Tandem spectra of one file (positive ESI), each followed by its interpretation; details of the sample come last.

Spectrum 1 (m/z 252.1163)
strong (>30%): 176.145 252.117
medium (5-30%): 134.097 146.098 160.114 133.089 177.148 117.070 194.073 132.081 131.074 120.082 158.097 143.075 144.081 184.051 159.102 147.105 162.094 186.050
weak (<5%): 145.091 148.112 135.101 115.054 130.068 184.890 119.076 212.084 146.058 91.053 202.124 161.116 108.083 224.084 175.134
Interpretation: Ranked ion formulas (unconfirmed): C12H18N3OS+ (score 0.38, explains 91%). Eluted at 14.2 min.

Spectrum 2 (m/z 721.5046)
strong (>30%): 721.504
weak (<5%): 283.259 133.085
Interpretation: Ion formula probably C36H74NaO12+. Another ion of the same compound would help confirm this. Eluted at 9.6 min.

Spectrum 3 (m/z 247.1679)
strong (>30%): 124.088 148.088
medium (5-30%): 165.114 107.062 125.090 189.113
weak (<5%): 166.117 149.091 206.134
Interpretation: Ion formula probably C12H19N6+. Confidence 0.74. Eluted at 14.2 min.
Peaks:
  107.062: C6H7N2+
  124.088: C6H10N3+
  148.088: C8H10N3+ loss of C4H9N3
  165.114: C8H13N4+ loss of C4H6N2
  189.113: C10H13N4+ loss of C2H6N2

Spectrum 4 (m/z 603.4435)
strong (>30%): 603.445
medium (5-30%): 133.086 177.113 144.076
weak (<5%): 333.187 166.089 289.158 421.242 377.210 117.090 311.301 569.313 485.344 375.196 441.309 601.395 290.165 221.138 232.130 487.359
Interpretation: Likely formula C31H64O9 ([M+Na]+, ion C31H64NaO9+). Confidence 0.72. Eluted at 10.1 min.
Ranked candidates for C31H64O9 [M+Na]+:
  CCCCCCCCCCCCCCCOCCOCCOCCOCCOCCOCCOCCOCCO (27%)
  CCCCCCCCCCCCCOCCOCCOCCOCCOCCOCCOCCOCCOCC (16%)
  CCCCCCCCCCCCOCC(C)OCC(C)OCC(C)OCCOCCOCCOCCOCCO (4%)
  none of these (53%)
Peaks:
  117.090: C6H13O2+
  333.187: C14H30NaO7+
  375.196: C16H32NaO8+
  421.242: C18H38NaO9+
  441.309: C21H45O9+
  485.344: C25H50NaO7+
  487.359: C25H52NaO7+
  603.445: C31H64NaO9+ (precursor)

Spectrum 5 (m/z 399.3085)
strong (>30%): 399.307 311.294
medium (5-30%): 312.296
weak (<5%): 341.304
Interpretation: Tentatively 2-[2-[2-(2-tridecan-7-yloxyethoxy)ethoxy]ethoxy]ethanol, CCCCCCC(CCCCCC)OCCOCCOCCOCCO or a related isomer (C21H44O5, [M+Na]+). Likely class: Organooxygen compounds. Another ion of the same compound would help confirm this. Confidence 0.52. Eluted at 9.2 min.
Peaks:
  311.294: C20H39O2+ loss of CH5NaO3
  399.307: C21H44NaO5+ (precursor)

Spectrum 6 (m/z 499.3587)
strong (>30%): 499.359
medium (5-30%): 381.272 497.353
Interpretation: Likely formula C26H52O7 ([M+Na]+, ion C26H52NaO7+). Likely class: Fatty Acyls. A better scan would help confirm this. Confidence 0.74. Eluted at 10.5 min.
Ranked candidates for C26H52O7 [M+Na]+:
  CCCCCCCCCCCCCCCC(=O)OCCOCCOCCOCCOCCO (33%)
  CCCCCCCCOCCOCCOCCOCCOCCOC(=O)CCCCCCC (5%)
  none of these (62%)

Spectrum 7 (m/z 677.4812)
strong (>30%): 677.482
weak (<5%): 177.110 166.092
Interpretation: Likely formula C34H70O11 ([M+Na]+, ion C34H70NaO11+). Another ion of the same compound would help confirm this. Confidence 0.89. Eluted at 9.6 min.

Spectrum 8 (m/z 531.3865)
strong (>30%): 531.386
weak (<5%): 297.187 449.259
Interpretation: Ion formula probably C27H56NaO8+. Another ion of the same compound would help confirm this. Eluted at 9.2 min.

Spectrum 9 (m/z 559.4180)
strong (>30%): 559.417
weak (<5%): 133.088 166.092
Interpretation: Ion formula probably C29H60NaO8+. Another ion of the same compound would help confirm this. Eluted at 10.1 min.

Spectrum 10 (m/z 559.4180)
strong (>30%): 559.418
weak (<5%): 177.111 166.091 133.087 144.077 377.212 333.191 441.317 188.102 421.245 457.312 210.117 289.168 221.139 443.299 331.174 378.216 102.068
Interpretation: Likely formula C29H60O8 ([M+Na]+, ion C29H60NaO8+). Likely class: Organooxygen compounds. Confidence 0.72. Eluted at 10.2 min.
Ranked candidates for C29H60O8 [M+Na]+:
  CCCCCCCCCCCCCOCCOCCOCCOCCOCCOCCOCCOCC (36%)
  CCCCCCCCCCCCCCCOCCOCCOCCOCCOCCOCCOCCO (15%)
  CCCCCCCCCCCCOCCOCCOCCOCCOCCCCCOCCOCCO (4%)
  none of these (45%)
Peaks:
  289.168: C14H25O6+
  331.174: C14H28NaO7+
  333.191: C14H30NaO7+
  377.212: C16H34NaO8+
  441.317: C23H46NaO6+
  443.299: C22H44NaO7+
  457.312: C23H46NaO7+
  559.418: C29H60NaO8+ (precursor)

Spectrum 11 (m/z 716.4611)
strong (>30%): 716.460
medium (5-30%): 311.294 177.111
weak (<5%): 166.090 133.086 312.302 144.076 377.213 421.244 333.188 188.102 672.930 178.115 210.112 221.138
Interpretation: Ion formula probably C34H70NO12S+. A better scan would help confirm this. Confidence 0.76. Eluted at 10.0 min.
Peaks:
  210.112: C11H16NO3+
  311.294: C20H39O2+
  421.244: C20H37O9+
  716.460: C34H70NO12S+ (precursor)

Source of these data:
Source given for the study: Homo sapiens
MS platform: maXis
Preparation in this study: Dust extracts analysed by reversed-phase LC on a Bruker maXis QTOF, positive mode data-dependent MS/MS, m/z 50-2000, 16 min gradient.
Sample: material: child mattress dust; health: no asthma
Project: Mattress Dust
Keywords: asthma
